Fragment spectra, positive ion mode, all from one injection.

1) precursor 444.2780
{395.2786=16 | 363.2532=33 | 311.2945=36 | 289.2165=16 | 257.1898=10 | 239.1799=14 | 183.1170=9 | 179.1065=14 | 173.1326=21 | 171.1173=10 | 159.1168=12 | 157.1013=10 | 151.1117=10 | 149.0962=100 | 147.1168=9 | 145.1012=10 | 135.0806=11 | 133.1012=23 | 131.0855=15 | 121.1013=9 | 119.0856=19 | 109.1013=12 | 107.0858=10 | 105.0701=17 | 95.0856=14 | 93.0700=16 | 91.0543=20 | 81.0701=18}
Ion formula probably C23H42NO5S+. This scan alone may not settle the call. Observed at 10.9 min.
Peak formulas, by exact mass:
m/z 81.0701 C6H9+
m/z 91.0543 C7H7+
m/z 93.0700 C7H9+
m/z 95.0856 C7H11+
m/z 105.0701 C8H9+
m/z 107.0858 C8H11+
m/z 109.1013 C8H13+
m/z 119.0856 C9H11+
m/z 121.1013 C9H13+
m/z 131.0855 C10H11+
m/z 133.1012 C10H13+
m/z 135.0806 C9H11O+
m/z 145.1012 C11H13+
m/z 147.1168 C11H15+
m/z 149.0962 C10H13O+
m/z 151.1117 C10H15O+
m/z 157.1013 C12H13+
m/z 159.1168 C12H15+
m/z 171.1173 C13H15+
m/z 173.1326 C13H17+
m/z 179.1065 C11H15O2+
m/z 183.1170 C14H15+
m/z 239.1799 C18H23+
m/z 289.2165 C19H29O2+
m/z 311.2945 C20H39O2+
m/z 363.2532 C22H35O4+ (CH7NOS lost)
m/z 395.2786 C23H39O5+ (H3NS lost)

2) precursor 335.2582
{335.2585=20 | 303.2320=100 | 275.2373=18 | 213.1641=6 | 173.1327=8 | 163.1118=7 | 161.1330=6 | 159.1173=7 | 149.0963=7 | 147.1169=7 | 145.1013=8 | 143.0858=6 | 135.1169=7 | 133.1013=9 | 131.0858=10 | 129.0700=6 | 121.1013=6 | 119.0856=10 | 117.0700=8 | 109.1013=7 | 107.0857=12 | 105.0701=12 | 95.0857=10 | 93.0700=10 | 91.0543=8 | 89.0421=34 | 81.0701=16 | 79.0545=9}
Likely formula C21H34O3 ([M+H]+, ion C21H35O3+). Observed at 10.9 min.
Peak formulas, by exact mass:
m/z 79.0545 C6H7+
m/z 81.0701 C6H9+
m/z 91.0543 C7H7+
m/z 93.0700 C7H9+
m/z 95.0857 C7H11+
m/z 105.0701 C8H9+
m/z 107.0857 C8H11+
m/z 109.1013 C8H13+
m/z 117.0700 C9H9+
m/z 119.0856 C9H11+
m/z 121.1013 C9H13+
m/z 129.0700 C10H9+
m/z 131.0858 C10H11+
m/z 133.1013 C10H13+
m/z 135.1169 C10H15+
m/z 143.0858 C11H11+
m/z 145.1013 C11H13+
m/z 147.1169 C11H15+
m/z 149.0963 C10H13O+
m/z 159.1173 C12H15+
m/z 161.1330 C12H17+
m/z 163.1118 C11H15O+
m/z 173.1327 C13H17+
m/z 275.2373 C19H31O+ (C2H4O2 lost)
m/z 303.2320 C20H31O2+ (CH4O lost)
m/z 335.2585 C21H35O3+ (precursor)

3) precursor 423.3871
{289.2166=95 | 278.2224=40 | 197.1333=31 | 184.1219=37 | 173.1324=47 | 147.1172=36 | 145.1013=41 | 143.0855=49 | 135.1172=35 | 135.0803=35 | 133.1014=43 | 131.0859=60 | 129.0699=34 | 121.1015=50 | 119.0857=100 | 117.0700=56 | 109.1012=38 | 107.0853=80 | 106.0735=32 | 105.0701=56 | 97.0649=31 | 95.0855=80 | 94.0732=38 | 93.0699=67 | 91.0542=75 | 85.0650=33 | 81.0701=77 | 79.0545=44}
Ion formula probably C23H52NO5+. What was isolated is the M+1 isotope of that ion. Observed at 11.0 min.

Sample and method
Source given for the study: Ocean Environmental Samples
Mass spectrometer: Q Exactive
Sample metadata: method: Q Exactive
Project: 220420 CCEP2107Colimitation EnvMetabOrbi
Keywords: Ocean
